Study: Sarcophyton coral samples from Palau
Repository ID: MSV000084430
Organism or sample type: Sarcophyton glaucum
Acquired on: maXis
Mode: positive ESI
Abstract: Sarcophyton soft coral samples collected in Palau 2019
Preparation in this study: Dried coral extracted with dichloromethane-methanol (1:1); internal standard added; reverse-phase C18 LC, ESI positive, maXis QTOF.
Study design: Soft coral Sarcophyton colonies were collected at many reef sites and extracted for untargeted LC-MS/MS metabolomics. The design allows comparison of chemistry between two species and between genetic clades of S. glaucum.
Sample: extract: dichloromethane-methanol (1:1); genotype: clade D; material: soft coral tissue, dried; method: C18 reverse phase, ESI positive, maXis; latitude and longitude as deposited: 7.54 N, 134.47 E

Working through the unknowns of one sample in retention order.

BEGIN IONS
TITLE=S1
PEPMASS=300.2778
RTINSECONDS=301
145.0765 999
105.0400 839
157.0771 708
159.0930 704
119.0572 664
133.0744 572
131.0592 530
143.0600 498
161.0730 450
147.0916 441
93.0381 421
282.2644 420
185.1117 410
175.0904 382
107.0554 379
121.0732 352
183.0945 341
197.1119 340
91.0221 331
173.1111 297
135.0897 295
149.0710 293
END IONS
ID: Unassigned.

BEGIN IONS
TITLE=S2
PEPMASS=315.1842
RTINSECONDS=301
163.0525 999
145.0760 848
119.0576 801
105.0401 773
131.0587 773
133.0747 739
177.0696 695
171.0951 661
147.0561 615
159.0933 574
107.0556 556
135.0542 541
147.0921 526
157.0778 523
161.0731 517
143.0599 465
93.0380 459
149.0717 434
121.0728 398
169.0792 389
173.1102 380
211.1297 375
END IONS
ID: By mass alone: 143.0599 C9H7N2+.

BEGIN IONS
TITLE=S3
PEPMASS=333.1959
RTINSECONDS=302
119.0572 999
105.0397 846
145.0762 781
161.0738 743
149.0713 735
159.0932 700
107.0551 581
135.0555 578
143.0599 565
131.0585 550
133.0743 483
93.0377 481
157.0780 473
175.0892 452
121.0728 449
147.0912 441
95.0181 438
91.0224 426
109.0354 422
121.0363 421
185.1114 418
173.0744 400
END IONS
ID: By mass alone: 143.0599 C9H7N2+.

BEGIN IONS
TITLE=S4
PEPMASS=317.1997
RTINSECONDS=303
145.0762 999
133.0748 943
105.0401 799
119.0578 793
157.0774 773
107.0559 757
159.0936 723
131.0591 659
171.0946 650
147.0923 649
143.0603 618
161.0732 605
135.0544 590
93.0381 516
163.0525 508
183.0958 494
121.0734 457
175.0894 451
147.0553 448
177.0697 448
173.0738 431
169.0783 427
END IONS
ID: By mass alone: 143.0603 C9H7N2+.

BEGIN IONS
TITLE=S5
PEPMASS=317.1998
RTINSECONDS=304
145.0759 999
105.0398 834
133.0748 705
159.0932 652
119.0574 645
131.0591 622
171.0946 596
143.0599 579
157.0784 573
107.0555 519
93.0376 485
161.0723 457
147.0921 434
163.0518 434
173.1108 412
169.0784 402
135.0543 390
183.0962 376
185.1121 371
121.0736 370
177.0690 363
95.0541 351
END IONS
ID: By mass alone: 143.0599 C9H7N2+.

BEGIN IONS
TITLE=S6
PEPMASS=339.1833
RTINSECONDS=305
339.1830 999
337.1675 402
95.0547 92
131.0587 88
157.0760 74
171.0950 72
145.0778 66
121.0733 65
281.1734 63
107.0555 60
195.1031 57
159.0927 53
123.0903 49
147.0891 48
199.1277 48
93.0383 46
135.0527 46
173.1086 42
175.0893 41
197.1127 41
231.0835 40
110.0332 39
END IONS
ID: Unknown.

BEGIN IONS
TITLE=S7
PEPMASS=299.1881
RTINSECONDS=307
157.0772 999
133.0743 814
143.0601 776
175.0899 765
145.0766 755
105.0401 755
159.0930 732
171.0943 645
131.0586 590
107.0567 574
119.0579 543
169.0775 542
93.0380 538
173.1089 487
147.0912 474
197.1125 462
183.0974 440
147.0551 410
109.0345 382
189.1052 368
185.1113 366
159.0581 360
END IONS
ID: By mass alone: 143.0601 C9H7N2+.

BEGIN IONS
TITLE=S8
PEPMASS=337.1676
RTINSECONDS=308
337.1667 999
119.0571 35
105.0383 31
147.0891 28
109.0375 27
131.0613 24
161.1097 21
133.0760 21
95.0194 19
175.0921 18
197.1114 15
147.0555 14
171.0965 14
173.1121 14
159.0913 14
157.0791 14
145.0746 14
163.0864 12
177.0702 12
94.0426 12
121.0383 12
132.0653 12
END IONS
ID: By mass alone: 133.0760 C8H9N2+.

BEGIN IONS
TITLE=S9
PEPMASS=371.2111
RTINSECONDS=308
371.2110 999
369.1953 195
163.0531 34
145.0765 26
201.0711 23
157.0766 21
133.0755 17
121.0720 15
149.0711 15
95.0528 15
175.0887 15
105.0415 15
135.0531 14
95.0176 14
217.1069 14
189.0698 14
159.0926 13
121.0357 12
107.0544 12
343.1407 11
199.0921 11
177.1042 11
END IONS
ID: By mass alone: 133.0755 C8H9N2+.

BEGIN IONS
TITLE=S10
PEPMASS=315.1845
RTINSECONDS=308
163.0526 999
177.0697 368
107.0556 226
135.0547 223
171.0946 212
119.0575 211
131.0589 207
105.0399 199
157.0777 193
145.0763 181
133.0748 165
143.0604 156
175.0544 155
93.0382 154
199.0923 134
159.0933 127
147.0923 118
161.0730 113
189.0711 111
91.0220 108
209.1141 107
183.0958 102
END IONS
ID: By mass alone: 143.0604 C9H7N2+.

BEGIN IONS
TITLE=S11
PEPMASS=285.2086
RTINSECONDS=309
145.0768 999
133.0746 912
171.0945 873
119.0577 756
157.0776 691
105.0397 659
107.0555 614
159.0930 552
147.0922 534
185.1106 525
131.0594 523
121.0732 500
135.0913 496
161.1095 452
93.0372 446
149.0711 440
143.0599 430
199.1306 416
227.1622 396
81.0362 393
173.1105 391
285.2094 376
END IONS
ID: By mass alone: 143.0599 C9H7N2+, 135.0913 C8H11N2+.

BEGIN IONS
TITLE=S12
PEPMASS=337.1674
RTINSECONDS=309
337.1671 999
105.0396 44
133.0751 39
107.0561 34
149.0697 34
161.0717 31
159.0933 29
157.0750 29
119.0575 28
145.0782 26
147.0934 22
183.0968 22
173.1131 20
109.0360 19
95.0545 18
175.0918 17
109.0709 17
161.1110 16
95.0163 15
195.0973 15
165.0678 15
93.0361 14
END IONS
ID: No annotation.

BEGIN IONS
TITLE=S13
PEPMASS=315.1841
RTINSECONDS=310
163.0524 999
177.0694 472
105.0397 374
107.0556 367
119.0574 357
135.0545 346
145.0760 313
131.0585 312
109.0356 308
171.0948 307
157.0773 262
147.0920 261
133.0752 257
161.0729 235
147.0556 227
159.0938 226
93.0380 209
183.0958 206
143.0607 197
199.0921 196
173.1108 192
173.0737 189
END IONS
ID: By mass alone: 143.0607 C9H7N2+.

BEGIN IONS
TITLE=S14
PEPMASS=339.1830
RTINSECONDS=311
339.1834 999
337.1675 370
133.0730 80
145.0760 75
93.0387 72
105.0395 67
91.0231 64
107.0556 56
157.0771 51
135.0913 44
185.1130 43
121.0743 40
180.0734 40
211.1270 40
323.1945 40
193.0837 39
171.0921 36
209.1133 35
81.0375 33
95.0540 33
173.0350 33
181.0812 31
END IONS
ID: By mass alone: 171.0921 C11H11N2+, 135.0913 C8H11N2+.

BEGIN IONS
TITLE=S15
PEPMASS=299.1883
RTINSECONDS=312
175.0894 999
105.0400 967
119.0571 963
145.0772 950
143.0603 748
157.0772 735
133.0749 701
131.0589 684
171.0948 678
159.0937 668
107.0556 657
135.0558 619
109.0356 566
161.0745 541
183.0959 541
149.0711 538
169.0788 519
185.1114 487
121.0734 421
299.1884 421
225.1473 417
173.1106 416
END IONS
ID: By mass alone: 143.0603 C9H7N2+.

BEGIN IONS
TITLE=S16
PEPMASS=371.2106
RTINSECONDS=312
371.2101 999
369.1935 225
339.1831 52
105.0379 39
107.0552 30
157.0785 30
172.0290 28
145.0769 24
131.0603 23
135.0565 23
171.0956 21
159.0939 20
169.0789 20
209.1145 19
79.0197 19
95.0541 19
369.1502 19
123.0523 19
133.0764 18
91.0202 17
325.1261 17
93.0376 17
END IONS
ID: Mass differences fit CH4O to 339.1831. By mass alone: 133.0764 C8H9N2+.

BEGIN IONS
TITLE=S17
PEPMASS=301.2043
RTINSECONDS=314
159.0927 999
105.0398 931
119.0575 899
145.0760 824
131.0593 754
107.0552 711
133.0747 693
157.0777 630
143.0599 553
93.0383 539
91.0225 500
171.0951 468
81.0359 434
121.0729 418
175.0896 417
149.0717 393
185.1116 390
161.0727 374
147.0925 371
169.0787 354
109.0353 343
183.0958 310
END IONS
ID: No confident match or formula.

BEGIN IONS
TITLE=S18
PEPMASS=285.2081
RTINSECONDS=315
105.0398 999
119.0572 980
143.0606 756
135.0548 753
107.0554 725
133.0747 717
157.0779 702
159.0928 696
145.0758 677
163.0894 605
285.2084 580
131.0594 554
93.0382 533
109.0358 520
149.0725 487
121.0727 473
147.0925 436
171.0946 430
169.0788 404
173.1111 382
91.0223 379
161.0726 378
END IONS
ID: By mass alone: 143.0606 C9H7N2+.

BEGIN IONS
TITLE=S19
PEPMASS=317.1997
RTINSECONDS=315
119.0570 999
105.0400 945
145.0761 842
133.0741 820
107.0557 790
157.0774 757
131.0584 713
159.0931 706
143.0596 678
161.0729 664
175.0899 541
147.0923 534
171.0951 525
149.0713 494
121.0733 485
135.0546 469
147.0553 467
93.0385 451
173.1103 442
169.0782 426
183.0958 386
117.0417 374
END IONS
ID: Unassigned.

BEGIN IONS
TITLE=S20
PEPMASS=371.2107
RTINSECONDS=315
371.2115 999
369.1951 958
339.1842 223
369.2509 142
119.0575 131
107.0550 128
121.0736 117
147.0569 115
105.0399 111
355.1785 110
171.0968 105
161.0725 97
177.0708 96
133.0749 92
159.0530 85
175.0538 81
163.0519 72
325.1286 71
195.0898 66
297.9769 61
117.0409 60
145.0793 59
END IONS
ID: Formula candidates: C18H32N2O4P+ (65% of fragment height). Mass differences fit CH4O to 339.1842.

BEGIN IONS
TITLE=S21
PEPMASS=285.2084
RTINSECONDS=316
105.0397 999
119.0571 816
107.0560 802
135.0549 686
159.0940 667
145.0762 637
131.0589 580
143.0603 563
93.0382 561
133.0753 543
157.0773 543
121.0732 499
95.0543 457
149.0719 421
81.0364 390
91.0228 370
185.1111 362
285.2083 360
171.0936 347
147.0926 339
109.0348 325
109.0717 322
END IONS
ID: By mass alone: 143.0603 C9H7N2+.

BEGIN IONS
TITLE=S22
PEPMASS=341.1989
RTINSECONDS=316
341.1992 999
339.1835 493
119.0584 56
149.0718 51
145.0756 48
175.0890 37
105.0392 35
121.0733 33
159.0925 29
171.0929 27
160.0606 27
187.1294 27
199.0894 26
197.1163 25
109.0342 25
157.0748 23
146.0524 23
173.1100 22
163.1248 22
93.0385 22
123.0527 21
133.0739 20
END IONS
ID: No annotation.
